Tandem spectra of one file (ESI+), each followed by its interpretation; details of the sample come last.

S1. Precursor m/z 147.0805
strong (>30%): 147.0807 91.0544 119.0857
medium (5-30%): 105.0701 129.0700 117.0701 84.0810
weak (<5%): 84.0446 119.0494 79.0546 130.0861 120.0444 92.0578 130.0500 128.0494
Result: Mass differences fit H2O to 129.0700, CO to 119.0857, CH2O to 117.0701, C2H2O to 105.0701. Small ions: 129.0700 C10H9+, 119.0857 C9H11+, 117.0701 C9H9+, 105.0701 C8H9+, 91.0544 C7H7+, 84.0810 C5H10N+. Often a marker: 91.0544 (benzyl or tropylium); isomers are possible. Eluted at 165 s.

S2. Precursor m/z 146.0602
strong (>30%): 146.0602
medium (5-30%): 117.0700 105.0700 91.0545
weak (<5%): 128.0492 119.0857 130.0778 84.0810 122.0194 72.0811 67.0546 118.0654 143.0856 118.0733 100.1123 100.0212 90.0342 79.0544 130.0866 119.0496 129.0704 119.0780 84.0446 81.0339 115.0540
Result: The ion is C9H8NO+. Eluted at 168 s.

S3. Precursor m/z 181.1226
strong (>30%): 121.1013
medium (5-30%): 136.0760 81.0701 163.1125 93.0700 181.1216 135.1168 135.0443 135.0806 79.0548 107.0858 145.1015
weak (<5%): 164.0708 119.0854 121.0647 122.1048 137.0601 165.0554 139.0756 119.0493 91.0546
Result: Ion C11H17O2+, likely [M+H]+ of C11H16O2; structure open. Eluted at 161 s.
Peak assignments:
  79.0548 C6H7+
  81.0701 C6H9+
  93.0700 C7H9+
  107.0858 C8H11+
  121.1013 C9H13+
  135.0806 C9H11O+
  135.1168 C10H15+
  145.1015 C11H13+
  163.1125 C11H15O+
  181.1216 C11H17O2+ precursor

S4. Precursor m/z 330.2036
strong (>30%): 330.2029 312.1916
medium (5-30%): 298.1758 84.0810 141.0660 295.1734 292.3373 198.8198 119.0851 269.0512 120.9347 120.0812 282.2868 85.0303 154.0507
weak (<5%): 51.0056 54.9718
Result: Ion C15H28N3O5+, likely [M+H]+ of C15H27N3O5; structure open. A better scan would help confirm this. Eluted at 168 s.
Peak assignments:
  84.0810 C5H10N+
  119.0851 C9H11+
  120.0812 C8H10N+
  141.0660 C6H9N2O2+
  154.0507 C7H8NO3+
  298.1758 C14H24N3O4+
  312.1916 C15H26N3O4+
  330.2029 C15H28N3O5+ precursor

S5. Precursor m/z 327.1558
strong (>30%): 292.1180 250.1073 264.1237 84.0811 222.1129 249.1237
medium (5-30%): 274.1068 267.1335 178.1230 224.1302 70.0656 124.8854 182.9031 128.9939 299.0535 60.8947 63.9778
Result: Mass differences fit H2O + NH3 to 292.1180. Small ions: 84.0811 C5H10N+, 70.0656 C4H8N+. Often a marker: 84.0811 (lysine or pipecolate immonium); isomers are possible. Tentative formulas, best first: C15H23N2O6+ (score 0.28, explains 76%). Eluted at 169 s.

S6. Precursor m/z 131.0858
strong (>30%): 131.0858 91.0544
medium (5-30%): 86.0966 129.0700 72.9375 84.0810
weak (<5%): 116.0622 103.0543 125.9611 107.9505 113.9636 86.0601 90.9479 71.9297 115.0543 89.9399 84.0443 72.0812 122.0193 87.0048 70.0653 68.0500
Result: Mass differences fit C2H4 to 103.0543. Small ions: 129.0700 C10H9+, 103.0543 C8H7+, 91.0544 C7H7+. Often a marker: 91.0544 (benzyl or tropylium); isomers are possible. Eluted at 169 s.

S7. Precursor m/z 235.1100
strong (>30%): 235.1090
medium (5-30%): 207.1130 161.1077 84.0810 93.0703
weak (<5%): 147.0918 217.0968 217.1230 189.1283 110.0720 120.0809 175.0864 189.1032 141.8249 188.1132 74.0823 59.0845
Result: Small ions: 161.1077 C10H13N2+, 93.0703 C7H9+, 84.0810 C5H10N+. Often a marker: 84.0810 (lysine or pipecolate immonium); isomers are possible. Eluted at 168 s.

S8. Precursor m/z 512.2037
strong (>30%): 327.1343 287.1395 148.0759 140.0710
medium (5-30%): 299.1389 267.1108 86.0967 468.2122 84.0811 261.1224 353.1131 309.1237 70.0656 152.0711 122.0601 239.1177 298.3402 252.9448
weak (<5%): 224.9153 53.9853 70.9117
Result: Ion formula probably C26H30N3O8+. Eluted at 172 s.
Peak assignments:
  70.0656 C4H8N+
  84.0811 C5H10N+
  86.0967 C5H12N+
  122.0601 C7H8NO+
  140.0710 C7H10NO2+
  148.0759 C9H10NO+
  152.0711 C8H10NO2+
  239.1177 C15H15N2O+
  267.1108 C13H17NO5+•
  287.1395 C16H19N2O3+
  299.1389 C17H19N2O3+
  309.1237 C18H17N2O3+
  327.1343 C18H19N2O4+
  353.1131 C19H17N2O5+
  468.2122 C25H30N3O6+

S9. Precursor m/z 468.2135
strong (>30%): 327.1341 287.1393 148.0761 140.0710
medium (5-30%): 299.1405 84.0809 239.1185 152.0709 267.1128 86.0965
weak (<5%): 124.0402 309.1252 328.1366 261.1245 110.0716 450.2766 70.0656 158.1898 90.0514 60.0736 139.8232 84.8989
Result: Tentative formulas, best first: C25H30N3O6+ (score 0.56, explains 79%). The first would be C25H29N3O6 as [M+H]+. If C25H30N3O6+: assigned ions: 327.1341 C18H19N2O4+, 299.1405 C17H19N2O3+, 287.1393 C16H19N2O3+, 267.1128 C16H15N2O2+, 239.1185 C15H15N2O+, 152.0709 C8H10NO2+, 148.0761 C9H10NO+, 140.0710 C7H10NO2+, 124.0402 C6H6NO2+, 86.0965 C5H12N+, 84.0809 C5H10N+. Eluted at 173 s.

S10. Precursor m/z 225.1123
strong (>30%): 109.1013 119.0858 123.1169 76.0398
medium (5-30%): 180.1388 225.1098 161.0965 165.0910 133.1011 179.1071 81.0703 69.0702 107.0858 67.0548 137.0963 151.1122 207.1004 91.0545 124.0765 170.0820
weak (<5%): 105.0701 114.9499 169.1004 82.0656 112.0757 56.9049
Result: Ion C12H17O4+, likely [M+H]+ of C12H16O4; structure open. Eluted at 165 s.
Peak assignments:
  67.0548 C5H7+
  69.0702 C5H9+
  81.0703 C6H9+
  91.0545 C7H7+
  105.0701 C8H9+
  107.0858 C8H11+
  109.1013 C8H13+
  119.0858 C9H11+
  123.1169 C9H15+
  133.1011 C10H13+
  137.0963 C9H13O+
  151.1122 C10H15O+
  161.0965 C11H13O+
  165.0910 C10H13O2+
  179.1071 C11H15O2+
Candidates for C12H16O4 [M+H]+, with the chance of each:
  CC12CCC(C(=C(O)C(=O)O)C1=O)C2(C)C 0.23
  CC1(C)C2CCC1(C)C1(O)C(=O)OC(=O)C21 0.05
  none of these 0.72

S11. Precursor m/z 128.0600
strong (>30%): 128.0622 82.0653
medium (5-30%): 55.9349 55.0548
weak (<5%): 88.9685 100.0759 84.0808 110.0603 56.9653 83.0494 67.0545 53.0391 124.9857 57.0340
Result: Small ions: 83.0494 C5H7O+, 82.0653 C5H8N+, 67.0545 C5H7+, 57.0340 C3H5O+, 55.0548 C4H7+, 53.0391 C4H5+. Eluted at 164 s.

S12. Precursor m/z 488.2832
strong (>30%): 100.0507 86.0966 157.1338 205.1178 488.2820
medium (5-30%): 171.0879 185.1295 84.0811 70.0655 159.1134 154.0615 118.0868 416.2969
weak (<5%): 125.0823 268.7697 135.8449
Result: Small ions: 171.0879 C6H11N4O2+, 159.1134 C7H15N2O2+, 157.1338 C8H17N2O+, 154.0615 C6H8N3O2+, 118.0868 C5H12NO2+, 100.0507 C3H6N3O+, 86.0966 C5H12N+, 84.0811 C5H10N+, 70.0655 C4H8N+. Often a marker: 86.0966 (leucine or isoleucine immonium); isomers are possible. Eluted at 167 s.

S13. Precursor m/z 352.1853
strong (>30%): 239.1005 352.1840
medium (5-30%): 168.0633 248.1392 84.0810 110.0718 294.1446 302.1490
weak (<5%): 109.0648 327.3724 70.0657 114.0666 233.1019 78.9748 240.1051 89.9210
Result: Ion formula probably C15H27N3NaO5+. Eluted at 167 s.
Peak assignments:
  70.0657 C4H8N+
  84.0810 C5H10N+
  109.0648 C7H9O+
  110.0718 C5H8N3+
  114.0666 C4H8N3O+
  168.0633 C6H11NNaO3+
  239.1005 C9H16N2NaO4+
  248.1392 C13H18N3O2+
  352.1840 C15H27N3NaO5+ precursor

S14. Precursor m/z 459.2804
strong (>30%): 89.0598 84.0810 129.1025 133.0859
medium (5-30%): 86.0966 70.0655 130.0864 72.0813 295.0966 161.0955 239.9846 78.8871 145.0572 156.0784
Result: Small ions: 133.0859 C6H13O3+, 130.0864 C6H12NO2+, 129.1025 C6H13N2O+, 89.0598 C4H9O2+, 86.0966 C5H12N+, 84.0810 C5H10N+, 72.0813 C4H10N+, 70.0655 C4H8N+. Often a marker: 133.0859 (polyethylene glycol unit), 89.0598 (polyethylene glycol unit), 86.0966 (leucine or isoleucine immonium); isomers are possible. Eluted at 166 s.

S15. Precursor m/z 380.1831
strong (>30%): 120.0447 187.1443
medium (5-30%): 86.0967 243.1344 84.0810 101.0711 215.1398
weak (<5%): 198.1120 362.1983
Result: Ion formula probably C18H26N3O6+. Eluted at 171 s.
Peak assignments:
  84.0810 C5H10N+
  86.0967 C5H12N+
  101.0711 C4H9N2O+
  120.0447 C7H6NO+
  187.1443 C9H19N2O2+
  198.1120 C10H16NO3+
  215.1398 C10H19N2O3+
  243.1344 C11H19N2O4+

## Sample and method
Organism or sample type: Mus musculus
MS platform: Q Exactive
Treatment: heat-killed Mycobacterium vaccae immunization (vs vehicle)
Social defeat: SHC
Latitude and longitude as deposited: 40.10 N, 107.25 W
Method: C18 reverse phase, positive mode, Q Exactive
Time: day 62
Material: feces
Setting: chronic disruption of rhythms
Strain: C57BL/6N
Study: ONR Primary - Stool
